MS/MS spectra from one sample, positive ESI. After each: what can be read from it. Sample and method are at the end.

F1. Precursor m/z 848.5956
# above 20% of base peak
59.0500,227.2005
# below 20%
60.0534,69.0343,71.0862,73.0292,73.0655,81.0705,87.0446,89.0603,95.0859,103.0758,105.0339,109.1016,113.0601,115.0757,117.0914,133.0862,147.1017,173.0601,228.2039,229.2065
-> Small ions: 113.0601 C6H9O2+, 103.0758 C5H11O2+, 89.0603 C4H9O2+, 59.0500 C3H7O+. RT = 28.5 min

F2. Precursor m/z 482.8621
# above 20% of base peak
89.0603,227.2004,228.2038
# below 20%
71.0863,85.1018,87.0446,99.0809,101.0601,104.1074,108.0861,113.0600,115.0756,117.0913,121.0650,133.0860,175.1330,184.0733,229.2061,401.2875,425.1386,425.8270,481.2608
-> Small ions: 117.0913 C6H13O2+, 113.0600 C6H9O2+, 89.0603 C4H9O2+, 87.0446 C4H7O2+. RT = 28.5 min

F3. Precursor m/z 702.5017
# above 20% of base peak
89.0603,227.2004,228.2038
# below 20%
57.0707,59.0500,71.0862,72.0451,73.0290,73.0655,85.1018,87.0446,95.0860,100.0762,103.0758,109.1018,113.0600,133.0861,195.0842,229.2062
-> Small ions: 100.0762 C5H10NO+, 89.0603 C4H9O2+, 59.0500 C3H7O+. RT = 28.5 min

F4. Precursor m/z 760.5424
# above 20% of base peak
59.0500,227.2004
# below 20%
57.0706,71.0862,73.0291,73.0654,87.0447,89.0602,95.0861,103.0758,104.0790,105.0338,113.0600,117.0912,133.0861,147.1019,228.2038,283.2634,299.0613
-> Small ions: 103.0758 C5H11O2+, 89.0602 C4H9O2+, 59.0500 C3H7O+. RT = 28.5 min

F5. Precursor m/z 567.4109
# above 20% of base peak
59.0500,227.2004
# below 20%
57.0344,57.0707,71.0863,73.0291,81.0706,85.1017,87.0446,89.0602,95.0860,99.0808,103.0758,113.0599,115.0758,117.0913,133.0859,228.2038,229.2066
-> Small ions: 103.0758 C5H11O2+, 89.0602 C4H9O2+, 59.0500 C3H7O+. RT = 28.4 min

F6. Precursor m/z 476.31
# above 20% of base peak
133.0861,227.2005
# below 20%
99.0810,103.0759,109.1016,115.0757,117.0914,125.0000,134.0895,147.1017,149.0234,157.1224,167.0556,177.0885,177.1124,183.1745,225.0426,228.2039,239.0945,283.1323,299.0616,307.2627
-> Small ions: 117.0914 C6H13O2+, 115.0757 C6H11O2+, 103.0759 C5H11O2+. RT = 28.4 min

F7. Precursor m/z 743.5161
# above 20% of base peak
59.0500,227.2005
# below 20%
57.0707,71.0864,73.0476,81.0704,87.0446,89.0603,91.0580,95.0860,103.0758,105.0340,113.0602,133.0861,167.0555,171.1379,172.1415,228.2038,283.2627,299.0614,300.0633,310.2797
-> Small ions: 113.0602 C6H9O2+, 103.0758 C5H11O2+, 89.0603 C4H9O2+, 59.0500 C3H7O+. RT = 28.5 min

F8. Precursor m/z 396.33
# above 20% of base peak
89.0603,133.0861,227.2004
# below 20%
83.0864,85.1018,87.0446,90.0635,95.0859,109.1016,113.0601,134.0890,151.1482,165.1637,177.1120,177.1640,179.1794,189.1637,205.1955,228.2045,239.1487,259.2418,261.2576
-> Small ions: 109.1016 C8H13+, 95.0859 C7H11+, 89.0603 C4H9O2+, 87.0446 C4H7O2+, 85.1018 C6H13+. RT = 28.4 min

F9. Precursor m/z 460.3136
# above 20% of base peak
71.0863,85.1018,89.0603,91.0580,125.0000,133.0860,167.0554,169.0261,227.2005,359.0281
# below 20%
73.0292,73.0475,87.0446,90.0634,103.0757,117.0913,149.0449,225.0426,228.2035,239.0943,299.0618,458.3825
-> Small ions: 117.0913 C6H13O2+, 103.0757 C5H11O2+, 89.0603 C4H9O2+, 87.0446 C4H7O2+, 85.1018 C6H13+, 73.0292 C3H5O2+, 71.0863 C5H11+. RT = 28.4 min

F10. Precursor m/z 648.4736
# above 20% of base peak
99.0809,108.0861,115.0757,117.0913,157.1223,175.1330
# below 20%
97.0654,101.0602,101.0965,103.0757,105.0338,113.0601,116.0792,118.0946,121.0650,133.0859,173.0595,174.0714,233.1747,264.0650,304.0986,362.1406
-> Small ions: 121.0650 C8H9O+, 117.0913 C6H13O2+, 115.0757 C6H11O2+, 113.0601 C6H9O2+, 103.0757 C5H11O2+, 101.0965 C6H13O+, 101.0602 C5H9O2+, 99.0809 C6H11O+, 97.0654 C6H9O+. RT = 28.5 min

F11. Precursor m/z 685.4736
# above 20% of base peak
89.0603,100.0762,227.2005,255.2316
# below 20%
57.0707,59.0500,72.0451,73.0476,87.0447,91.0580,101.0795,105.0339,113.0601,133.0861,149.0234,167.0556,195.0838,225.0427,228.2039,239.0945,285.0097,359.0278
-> Small ions: 113.0601 C6H9O2+, 100.0762 C5H10NO+, 89.0603 C4H9O2+, 87.0447 C4H7O2+, 72.0451 C3H6NO+, 59.0500 C3H7O+. RT = 28.4 min

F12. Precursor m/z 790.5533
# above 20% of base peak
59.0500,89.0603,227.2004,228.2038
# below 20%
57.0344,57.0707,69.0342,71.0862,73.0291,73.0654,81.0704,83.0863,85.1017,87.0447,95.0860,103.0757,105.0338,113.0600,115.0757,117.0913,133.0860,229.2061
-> Small ions: 113.0600 C6H9O2+, 89.0603 C4H9O2+, 87.0447 C4H7O2+, 59.0500 C3H7O+. RT = 28.5 min

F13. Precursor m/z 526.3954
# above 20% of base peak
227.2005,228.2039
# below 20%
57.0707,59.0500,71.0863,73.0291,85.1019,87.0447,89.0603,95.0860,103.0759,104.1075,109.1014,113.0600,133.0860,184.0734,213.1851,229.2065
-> Small ions: 89.0603 C4H9O2+, 87.0447 C4H7O2+. RT = 28.4 min

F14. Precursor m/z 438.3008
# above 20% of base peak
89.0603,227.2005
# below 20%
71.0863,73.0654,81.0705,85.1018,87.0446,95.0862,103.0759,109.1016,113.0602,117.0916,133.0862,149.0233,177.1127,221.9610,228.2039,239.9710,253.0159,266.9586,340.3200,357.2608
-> Small ions: 103.0759 C5H11O2+, 89.0603 C4H9O2+, 87.0446 C4H7O2+, 85.1018 C6H13+, 71.0863 C5H11+. RT = 28.5 min

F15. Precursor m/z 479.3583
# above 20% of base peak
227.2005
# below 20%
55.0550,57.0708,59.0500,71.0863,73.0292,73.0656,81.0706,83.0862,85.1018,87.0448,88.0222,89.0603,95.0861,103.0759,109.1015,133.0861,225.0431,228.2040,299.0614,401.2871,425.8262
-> Small ions: 103.0759 C5H11O2+, 89.0603 C4H9O2+, 73.0656 C4H9O+, 59.0500 C3H7O+. RT = 28.5 min

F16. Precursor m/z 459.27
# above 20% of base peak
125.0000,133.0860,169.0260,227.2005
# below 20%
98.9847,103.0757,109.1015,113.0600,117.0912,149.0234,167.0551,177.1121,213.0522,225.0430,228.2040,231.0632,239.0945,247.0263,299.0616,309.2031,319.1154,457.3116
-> Small ions: 113.0600 C6H9O2+, 103.0757 C5H11O2+. RT = 28.4 min

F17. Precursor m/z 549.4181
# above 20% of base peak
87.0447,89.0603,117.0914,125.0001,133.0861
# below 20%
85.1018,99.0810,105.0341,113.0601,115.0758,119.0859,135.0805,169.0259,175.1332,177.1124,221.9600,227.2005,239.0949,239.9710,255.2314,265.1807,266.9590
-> Small ions: 119.0859 C9H11+, 117.0914 C6H13O2+, 115.0758 C6H11O2+, 113.0601 C6H9O2+, 99.0810 C6H11O+, 89.0603 C4H9O2+, 87.0447 C4H7O2+, 85.1018 C6H13+. RT = 28.5 min

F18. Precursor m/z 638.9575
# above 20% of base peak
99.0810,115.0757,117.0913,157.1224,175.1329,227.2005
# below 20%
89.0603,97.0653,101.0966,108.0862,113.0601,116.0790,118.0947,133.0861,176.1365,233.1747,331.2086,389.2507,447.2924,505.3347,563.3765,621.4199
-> Small ions: 117.0913 C6H13O2+, 115.0757 C6H11O2+, 113.0601 C6H9O2+, 101.0966 C6H13O+, 99.0810 C6H11O+, 97.0653 C6H9O+, 89.0603 C4H9O2+. RT = 28.5 min

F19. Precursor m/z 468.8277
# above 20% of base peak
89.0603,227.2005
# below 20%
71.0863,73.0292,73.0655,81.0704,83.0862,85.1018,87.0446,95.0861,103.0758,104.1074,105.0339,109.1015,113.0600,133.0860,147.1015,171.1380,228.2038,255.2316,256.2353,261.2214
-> Small ions: 103.0758 C5H11O2+, 89.0603 C4H9O2+, 87.0446 C4H7O2+, 85.1018 C6H13+, 71.0863 C5H11+. RT = 28.4 min

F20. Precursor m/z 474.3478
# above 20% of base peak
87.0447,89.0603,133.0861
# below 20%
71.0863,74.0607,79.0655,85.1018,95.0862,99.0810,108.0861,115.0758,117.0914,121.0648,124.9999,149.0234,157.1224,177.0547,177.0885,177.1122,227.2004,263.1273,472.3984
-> Small ions: 117.0914 C6H13O2+, 115.0758 C6H11O2+, 99.0810 C6H11O+, 89.0603 C4H9O2+, 87.0447 C4H7O2+, 85.1018 C6H13+, 74.0607 C3H8NO+, 71.0863 C5H11+. RT = 28.5 min

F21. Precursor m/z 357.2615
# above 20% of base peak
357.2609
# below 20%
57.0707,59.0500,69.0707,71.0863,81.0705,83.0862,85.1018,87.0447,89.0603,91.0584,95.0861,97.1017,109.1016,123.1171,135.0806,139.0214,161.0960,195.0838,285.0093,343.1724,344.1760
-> Small ions: 123.1171 C9H15+, 109.1016 C8H13+, 97.1017 C7H13+, 95.0861 C7H11+, 89.0603 C4H9O2+, 87.0447 C4H7O2+, 85.1018 C6H13+, 83.0862 C6H11+, 81.0705 C6H9+, 71.0863 C5H11+, 69.0707 C5H9+, 59.0500 C3H7O+. RT = 28.4 min

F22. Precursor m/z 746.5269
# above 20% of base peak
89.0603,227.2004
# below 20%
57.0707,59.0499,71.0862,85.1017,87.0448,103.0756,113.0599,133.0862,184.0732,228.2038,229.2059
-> Small ions: 89.0603 C4H9O2+. RT = 28.5 min

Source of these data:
Sample origin: Theonella swinhoei
Mass spectrometer: Q Exactive
Study design: Extracts of whole Theonella swinhoei (yellow chemotype) sponge were compared with two Entotheonella-enriched cell fractions obtained by differential centrifugation. The aim is to link the sponge's polyketides and modified peptides to the Entotheonella symbiont.
Run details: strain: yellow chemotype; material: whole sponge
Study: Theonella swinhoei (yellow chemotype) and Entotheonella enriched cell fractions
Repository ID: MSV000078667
